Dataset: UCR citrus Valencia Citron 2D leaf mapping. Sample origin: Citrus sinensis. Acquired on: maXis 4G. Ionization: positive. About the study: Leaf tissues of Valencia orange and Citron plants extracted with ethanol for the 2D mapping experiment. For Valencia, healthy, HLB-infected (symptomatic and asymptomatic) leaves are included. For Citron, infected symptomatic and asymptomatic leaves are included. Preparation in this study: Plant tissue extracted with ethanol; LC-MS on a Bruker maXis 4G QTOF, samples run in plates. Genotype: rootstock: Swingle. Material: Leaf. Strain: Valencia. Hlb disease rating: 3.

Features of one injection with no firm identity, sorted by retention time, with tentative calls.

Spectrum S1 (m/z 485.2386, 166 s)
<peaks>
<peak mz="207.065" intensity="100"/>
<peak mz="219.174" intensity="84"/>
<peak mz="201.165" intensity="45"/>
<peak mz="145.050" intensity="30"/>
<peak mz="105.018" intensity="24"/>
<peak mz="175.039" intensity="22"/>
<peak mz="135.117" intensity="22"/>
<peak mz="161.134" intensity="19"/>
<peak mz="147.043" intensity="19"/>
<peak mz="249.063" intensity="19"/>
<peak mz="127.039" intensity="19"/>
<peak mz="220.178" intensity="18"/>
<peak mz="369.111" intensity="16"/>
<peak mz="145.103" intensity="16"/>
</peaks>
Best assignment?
Ion formula probably C24H37O10+. This scan alone may not settle the call.
Peak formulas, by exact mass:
105.018 C3H5O4+
127.039 C6H7O3+
135.117 C10H15+
145.050 C6H9O4+
147.043 C9H7O2+
175.039 C10H7O3+
201.165 C15H21+
207.065 C11H11O4+
219.174 C15H23O+
249.063 C9H13O8+

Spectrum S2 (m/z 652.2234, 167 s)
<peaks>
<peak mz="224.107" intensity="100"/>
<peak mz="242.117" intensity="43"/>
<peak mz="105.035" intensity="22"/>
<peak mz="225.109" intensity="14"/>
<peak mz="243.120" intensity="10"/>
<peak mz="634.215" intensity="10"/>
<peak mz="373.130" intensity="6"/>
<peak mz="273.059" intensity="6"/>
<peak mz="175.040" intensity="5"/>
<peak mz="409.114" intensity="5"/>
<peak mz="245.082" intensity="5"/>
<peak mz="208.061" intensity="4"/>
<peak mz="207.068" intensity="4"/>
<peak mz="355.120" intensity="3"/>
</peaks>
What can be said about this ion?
Ion formula probably C30H38NO15+.
Peak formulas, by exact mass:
105.035 C7H5O+
175.040 C10H7O3+
208.061 C10H10NO4+
224.107 C15H14NO+
242.117 C15H16NO2+
245.082 C14H13O4+
273.059 C11H13O8+
373.130 C20H21O7+
409.114 C19H21O10+
634.215 C30H36NO14+ loss of H2O

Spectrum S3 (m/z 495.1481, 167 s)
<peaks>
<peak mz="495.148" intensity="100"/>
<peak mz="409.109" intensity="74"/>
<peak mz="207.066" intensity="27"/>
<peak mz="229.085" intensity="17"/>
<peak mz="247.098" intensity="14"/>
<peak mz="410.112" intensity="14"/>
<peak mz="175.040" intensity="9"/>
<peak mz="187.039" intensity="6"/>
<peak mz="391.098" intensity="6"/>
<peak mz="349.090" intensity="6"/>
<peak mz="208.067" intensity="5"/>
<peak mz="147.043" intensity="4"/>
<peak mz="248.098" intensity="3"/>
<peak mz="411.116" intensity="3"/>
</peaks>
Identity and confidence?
[M+Na]+ of C21H28O12; probably COc1cc(C=CC(=O)OCC2OC(OC(C)(C)C(=O)O)C(O)C(O)C2O)cc(OC)c1O or a near isomer. Likely class: Cinnamic acids and derivatives.
Peak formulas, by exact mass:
147.043 C9H7O2+
175.040 C10H7O3+
187.039 C11H7O3+
207.066 C11H11O4+
247.098 C14H15O4+
349.090 C15H18NaO8+
391.098 C17H20NaO9+
409.109 C17H22NaO10+ loss of C4H6O2
495.148 precursor
Possible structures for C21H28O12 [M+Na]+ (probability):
COc1cc(C=CC(=O)OCC2OC(OC(C)(C)C(=O)O)C(O)C(O)C2O)cc(OC)c1O, p=0.71
other, p=0.29

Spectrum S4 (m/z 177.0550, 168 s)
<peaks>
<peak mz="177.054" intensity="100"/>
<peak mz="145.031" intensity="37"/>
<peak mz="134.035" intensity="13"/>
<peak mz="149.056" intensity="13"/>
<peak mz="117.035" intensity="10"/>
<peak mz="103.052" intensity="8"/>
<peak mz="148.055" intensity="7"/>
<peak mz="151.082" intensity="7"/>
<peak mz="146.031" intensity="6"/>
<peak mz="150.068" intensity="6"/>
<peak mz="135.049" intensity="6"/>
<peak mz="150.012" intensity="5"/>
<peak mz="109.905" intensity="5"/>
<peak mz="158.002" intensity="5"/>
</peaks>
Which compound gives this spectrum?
C10H9O3+; most likely C10H8O3 as [M+H]+. No structure assigned.

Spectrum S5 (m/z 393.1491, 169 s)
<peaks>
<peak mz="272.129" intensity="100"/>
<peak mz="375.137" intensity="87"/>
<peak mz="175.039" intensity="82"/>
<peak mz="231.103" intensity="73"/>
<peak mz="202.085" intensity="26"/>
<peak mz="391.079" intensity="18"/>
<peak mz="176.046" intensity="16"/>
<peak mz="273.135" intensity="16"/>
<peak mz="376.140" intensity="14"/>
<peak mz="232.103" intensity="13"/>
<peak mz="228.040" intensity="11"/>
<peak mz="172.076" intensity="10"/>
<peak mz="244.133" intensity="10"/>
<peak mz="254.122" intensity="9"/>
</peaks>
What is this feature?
Precursor loses H2O to 375.137. Formula candidates: C19H22FN2O6+ (score 0.33, explains 88%); C19H25N2O5S+ (score 0.13, explains 85%).

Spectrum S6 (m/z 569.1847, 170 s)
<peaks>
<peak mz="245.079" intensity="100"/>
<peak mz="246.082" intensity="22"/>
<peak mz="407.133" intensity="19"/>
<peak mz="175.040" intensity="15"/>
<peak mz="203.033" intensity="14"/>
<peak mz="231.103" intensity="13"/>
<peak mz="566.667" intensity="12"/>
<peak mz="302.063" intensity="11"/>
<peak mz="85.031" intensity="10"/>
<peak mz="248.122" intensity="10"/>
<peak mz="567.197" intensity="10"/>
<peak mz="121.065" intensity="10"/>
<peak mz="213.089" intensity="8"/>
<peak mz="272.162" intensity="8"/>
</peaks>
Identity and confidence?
Ion formula probably C26H33O14+.
Peak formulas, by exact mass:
121.065 C8H9O+
175.040 C10H7O3+
203.033 C11H7O4+
213.089 C14H13O2+
231.103 C14H15O3+
245.079 C14H13O4+
407.133 C20H23O9+

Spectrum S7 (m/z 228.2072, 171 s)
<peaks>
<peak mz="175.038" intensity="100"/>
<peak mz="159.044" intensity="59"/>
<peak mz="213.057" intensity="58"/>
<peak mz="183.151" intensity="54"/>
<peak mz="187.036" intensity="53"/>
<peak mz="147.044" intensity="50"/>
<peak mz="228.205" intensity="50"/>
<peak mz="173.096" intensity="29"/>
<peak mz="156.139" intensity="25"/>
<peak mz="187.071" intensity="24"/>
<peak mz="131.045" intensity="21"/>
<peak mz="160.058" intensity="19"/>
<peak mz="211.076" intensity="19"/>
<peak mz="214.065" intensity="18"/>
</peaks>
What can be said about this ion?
No confident match or formula.

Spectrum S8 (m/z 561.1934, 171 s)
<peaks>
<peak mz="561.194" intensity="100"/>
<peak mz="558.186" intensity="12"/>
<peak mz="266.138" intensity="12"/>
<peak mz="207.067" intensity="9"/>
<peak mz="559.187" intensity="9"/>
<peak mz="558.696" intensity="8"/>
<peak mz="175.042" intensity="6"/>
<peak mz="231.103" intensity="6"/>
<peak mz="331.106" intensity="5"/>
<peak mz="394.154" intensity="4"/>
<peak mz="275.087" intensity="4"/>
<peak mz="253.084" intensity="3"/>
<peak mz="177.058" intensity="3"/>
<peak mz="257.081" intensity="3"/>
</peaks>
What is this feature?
Ion formula probably C26H34NaO12+. This scan alone may not settle the call.
Peak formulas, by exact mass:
207.067 C11H11O4+
231.103 C14H15O3+
331.106 C14H19O9+
561.194 precursor

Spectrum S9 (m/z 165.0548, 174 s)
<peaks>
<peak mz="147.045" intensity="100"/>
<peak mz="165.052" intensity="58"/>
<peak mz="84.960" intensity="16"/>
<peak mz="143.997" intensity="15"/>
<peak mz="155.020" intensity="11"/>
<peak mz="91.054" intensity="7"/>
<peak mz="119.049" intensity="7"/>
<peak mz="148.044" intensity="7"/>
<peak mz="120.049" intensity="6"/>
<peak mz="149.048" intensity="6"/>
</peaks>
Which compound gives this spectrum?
Precursor loses H2O to 147.045. Formula candidates: C9H9O3+ (score 0.93, explains 45%). Top candidate: [M+H]+ of C9H8O3. If C9H9O3+: assigned ions: 147.045 C9H7O2+, 119.049 C8H7O+, 91.054 C7H7+. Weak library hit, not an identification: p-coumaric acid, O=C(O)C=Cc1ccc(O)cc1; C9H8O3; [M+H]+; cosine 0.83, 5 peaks.

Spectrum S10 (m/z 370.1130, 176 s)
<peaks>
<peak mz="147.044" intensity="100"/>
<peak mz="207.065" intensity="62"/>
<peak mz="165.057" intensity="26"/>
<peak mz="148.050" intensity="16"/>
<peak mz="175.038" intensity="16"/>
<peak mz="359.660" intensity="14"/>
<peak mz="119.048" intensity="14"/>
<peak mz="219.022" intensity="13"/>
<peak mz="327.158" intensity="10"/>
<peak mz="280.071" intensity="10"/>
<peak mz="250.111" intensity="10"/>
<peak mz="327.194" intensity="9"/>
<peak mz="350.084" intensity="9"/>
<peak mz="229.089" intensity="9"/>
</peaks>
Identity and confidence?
Ion formula probably C16H20NO9+. This scan alone may not settle the call.
Peak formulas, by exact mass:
119.048 C8H7O+
147.044 C9H7O2+
175.038 C10H7O3+
207.065 C11H11O4+

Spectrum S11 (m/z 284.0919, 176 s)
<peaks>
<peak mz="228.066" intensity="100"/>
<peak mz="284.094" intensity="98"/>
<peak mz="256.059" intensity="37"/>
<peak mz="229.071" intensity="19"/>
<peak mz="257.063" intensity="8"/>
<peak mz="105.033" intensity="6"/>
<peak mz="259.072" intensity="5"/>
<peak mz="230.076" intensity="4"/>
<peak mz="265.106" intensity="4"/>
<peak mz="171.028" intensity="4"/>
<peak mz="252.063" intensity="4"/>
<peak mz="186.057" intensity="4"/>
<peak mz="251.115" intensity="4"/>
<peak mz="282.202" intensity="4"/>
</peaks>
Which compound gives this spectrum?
Ion formula probably C16H14NO4+. This scan alone may not settle the call.
Peak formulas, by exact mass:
105.033 C7H5O+
228.066 C13H10NO3+ loss of C3H4O
256.059 C14H10NO4+ loss of C2H4
284.094 precursor

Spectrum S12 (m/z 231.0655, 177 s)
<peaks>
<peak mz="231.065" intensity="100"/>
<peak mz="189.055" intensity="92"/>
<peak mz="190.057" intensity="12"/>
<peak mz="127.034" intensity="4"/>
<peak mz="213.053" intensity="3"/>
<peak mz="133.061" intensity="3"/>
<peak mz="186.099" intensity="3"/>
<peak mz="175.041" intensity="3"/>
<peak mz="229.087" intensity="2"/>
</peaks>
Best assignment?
Ion formula C13H11O4+; adduct and structure open. This scan alone may not settle the call.
Peak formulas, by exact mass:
189.055 C11H9O3+ loss of C2H2O
231.065 precursor

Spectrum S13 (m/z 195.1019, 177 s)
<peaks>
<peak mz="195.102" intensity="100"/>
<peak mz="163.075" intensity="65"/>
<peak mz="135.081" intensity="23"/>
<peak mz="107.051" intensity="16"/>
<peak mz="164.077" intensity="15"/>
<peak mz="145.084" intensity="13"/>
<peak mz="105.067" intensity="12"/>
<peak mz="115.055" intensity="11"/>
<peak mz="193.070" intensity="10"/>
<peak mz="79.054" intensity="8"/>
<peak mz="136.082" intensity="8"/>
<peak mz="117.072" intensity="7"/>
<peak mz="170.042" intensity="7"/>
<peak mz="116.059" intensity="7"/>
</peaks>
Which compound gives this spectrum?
C11H15O3+; most likely C11H14O3 as [M+H]+. No structure assigned.
Peak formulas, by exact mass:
79.054 C6H7+
115.055 C9H7+ loss of C2H8O3
135.081 C9H11O+ loss of C2H4O2
163.075 C10H11O2+ loss of CH4O
195.102 precursor

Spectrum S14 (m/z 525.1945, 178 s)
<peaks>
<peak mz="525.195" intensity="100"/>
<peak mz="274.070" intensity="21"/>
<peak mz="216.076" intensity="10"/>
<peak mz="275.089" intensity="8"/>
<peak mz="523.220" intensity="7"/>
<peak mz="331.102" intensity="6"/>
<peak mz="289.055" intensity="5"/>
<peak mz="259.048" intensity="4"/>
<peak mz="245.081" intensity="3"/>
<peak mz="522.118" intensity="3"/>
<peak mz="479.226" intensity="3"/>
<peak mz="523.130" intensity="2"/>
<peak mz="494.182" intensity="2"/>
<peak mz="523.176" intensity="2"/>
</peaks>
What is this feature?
Ion formula probably C23H34NaO12+. This scan alone may not settle the call.
Peak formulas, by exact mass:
275.089 C13H16NaO5+
525.195 precursor

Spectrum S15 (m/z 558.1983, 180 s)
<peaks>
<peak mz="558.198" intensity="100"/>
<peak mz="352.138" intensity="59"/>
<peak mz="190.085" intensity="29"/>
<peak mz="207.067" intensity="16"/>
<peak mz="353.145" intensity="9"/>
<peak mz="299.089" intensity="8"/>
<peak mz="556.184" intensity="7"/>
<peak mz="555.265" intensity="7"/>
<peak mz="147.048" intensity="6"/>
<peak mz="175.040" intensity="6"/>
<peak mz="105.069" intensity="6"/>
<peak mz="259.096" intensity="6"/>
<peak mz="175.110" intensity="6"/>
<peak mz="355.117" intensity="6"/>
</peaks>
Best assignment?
Ion formula probably C28H32NO11+. This scan alone may not settle the call.
Peak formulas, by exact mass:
105.069 C8H9+
175.040 C10H7O3+
190.085 C11H12NO2+
207.067 C11H11O4+
259.096 C15H15O4+
299.089 C17H15O5+
352.138 C17H22NO7+
353.145 C14H25O10+
355.117 C20H19O6+
558.198 precursor
